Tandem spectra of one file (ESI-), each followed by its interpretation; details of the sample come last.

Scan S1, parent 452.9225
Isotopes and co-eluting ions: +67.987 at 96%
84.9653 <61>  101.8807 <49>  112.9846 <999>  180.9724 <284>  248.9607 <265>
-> Likely inorganic or metal-containing ion. Elutes at 834 s. Collision energy 25.

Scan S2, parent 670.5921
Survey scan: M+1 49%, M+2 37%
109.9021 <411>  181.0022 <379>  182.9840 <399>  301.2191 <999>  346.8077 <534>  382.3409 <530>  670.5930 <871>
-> Ion formula C41H81ClNO3-; adduct and structure open. Another ion of the same compound would help confirm this. Elutes at 835 s. Collision energy 25.

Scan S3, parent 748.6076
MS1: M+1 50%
112.9846 <999>[C2F3O2-]
-> Likely the lipid Cer 41:1;O2 (C41H81NO3, [M+CF3COO]-). Another ion of the same compound would help confirm this. Elutes at 835 s. Collision energy 25.

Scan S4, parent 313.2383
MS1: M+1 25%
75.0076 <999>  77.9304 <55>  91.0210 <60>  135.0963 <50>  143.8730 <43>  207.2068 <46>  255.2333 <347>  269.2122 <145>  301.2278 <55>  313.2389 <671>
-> Likely formula C18H34O4 ([M-H]-, ion C18H33O4-). Elutes at 838 s. Collision energy 25.

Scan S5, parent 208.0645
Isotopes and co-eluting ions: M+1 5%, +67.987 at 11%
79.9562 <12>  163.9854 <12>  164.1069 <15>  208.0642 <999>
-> Best ion formula, uncertain: C7H14NO4S-. Elutes at 839 s. Collision energy 25.

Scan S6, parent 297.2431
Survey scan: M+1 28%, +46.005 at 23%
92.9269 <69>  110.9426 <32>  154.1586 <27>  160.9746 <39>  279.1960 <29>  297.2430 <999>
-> Best ion formula, uncertain: C18H33O3-. This scan alone may not settle the call. Elutes at 840 s. Collision energy 25.

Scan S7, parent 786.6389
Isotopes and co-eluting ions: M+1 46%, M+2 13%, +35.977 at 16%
82.0150 <75>  162.8932 <343>  281.2487 <743>[C18H33O2-]  283.2653 <137>  309.2800 <999>[C20H37O2-]  337.3130 <390>  494.3569 <119>
-> Tentatively the lipid PE O-40:1 (C45H90NO7P, [M-H]-). Elutes at 840 s. Collision energy 25.

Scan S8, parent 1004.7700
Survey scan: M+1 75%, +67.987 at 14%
255.2318 <49>[C16H31O2-]  259.2430 <66>[C19H31-]  283.2641 <355>[C18H35O2-]  301.2213 <45>  303.2328 <999>[C20H31O2-]  378.2419 <23>  700.5314 <34>  718.5396 <63>[C39H77NO8P-]  1004.7697 <767>[C59H107NO9P- precursor]
-> Likely formula C59H108NO9P ([M-H]-, ion C59H107NO9P-). Elutes at 840 s. Collision energy 25.
Chance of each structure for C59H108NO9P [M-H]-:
CCC=CCC=CCC=CCC=CCCCCCCC(=O)OC(COC(=O)CCCCCCCCCCCCCCCCC)COP(=O)(O)OCCNC(=O)CCCCCCCCCCCCCCC: 30%
CCC=CCC=CCC=CCC=CCCCCCCC(=O)OCC(COP(=O)(O)OCCNC(=O)CCCCCCCCCCCCCCC)OC(=O)CCCCCCCCCCCCCCCCC: 10%
none of these: 60%

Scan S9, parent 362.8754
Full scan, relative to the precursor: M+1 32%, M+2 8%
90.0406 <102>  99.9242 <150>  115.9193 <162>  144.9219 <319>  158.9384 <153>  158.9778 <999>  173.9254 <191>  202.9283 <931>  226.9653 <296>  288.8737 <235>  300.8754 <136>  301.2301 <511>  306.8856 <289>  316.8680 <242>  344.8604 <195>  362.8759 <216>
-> Likely inorganic or metal-containing ion. Elutes at 841 s. Collision energy 25.

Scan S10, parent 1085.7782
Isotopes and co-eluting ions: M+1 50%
144.8956 <85>  203.8343 <89>  279.3020 <67>  281.2481 <999>[C18H33O2-]  283.2660 <106>  327.2328 <488>[C22H31O2-]  574.6921 <92>  1085.7831 <555>[C64H110O11P- precursor]
-> Likely formula C64H111O11P ([M-H]-, ion C64H110O11P-). Elutes at 841 s. Collision energy 25.
Chance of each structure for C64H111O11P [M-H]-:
CCC=CCC=CCC=CCC=CCC=CCC=CCCC(=O)OC(COC(=O)CCCCCCCC=CCCCCCCCC)COP(=O)(O)OCC(CO)OC(=O)CCCCCCCCCCCCCCCCC: 30%
none of these: 70%

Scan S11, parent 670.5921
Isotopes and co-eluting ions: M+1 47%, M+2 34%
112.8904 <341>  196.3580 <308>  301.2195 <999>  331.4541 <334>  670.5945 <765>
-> Ion formula C41H81ClNO3-; adduct and structure open. Another ion of the same compound would help confirm this. Elutes at 842 s. Collision energy 25.

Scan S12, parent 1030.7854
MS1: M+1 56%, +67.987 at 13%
112.9844 <43>  259.2422 <70>[C19H31-]  281.2479 <92>[C18H33O2-]  283.2637 <295>[C18H35O2-]  301.2072 <43>  303.2326 <999>[C20H31O2-]  303.2716 <65>  342.8481 <29>  744.5651 <61>  766.5478 <45>  1030.7860 <800>[C61H109NO9P- precursor]
-> Likely formula C61H110NO9P ([M-H]-, ion C61H109NO9P-). Elutes at 842 s. Collision energy 25.
Chance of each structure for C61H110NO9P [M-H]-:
CCC=CCC=CCC=CCC=CCCCCCCC(=O)OC(COC(=O)CCCCCCCCCCCCCCCCC)COP(=O)(O)OCCNC(=O)CCCCCCCCCC=CCCCCCC: 30%
CCC=CCC=CCC=CCC=CCCCCCCC(=O)OCC(COP(=O)(O)OCCNC(=O)CCCCCCCC=CCCCCCCCC)OC(=O)CCCCCCCCCCCCCCCCC: 19%
none of these: 51%

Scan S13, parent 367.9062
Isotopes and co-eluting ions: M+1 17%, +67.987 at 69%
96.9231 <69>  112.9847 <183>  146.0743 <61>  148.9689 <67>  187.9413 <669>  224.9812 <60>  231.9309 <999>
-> Likely inorganic or metal-containing ion. Elutes at 842 s. Collision energy 25.

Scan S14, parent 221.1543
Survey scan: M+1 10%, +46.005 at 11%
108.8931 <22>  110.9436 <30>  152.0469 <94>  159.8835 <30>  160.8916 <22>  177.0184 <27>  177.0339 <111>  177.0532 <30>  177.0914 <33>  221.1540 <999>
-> Ion formula C14H21O2-; adduct and structure open. Possibly formed in the source. Elutes at 842 s. Collision energy 25.

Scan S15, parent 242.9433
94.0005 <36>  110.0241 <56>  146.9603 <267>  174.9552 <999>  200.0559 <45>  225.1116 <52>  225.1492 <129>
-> Likely inorganic or metal-containing ion. This scan alone may not settle the call. The spectrum may be mixed. Elutes at 844 s. Collision energy 25.

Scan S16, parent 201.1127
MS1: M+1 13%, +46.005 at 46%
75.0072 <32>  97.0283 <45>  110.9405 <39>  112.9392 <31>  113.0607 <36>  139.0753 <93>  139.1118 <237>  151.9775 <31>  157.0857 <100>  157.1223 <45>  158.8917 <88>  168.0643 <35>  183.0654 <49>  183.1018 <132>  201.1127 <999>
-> Best ion formula, uncertain: C10H17O4-. This scan alone may not settle the call. Elutes at 844 s. Collision energy 25.

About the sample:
Acquired on: Thermo Q Exactive Plus Orbitrap
Sample metadata: method: negative mode, reversed phase C18; run type: pooled QC; material: Liver; chromatography: Reversed phase; ACQUITY UPLC CSH C18 (100 x 2.1mm,1.7um)
Dataset: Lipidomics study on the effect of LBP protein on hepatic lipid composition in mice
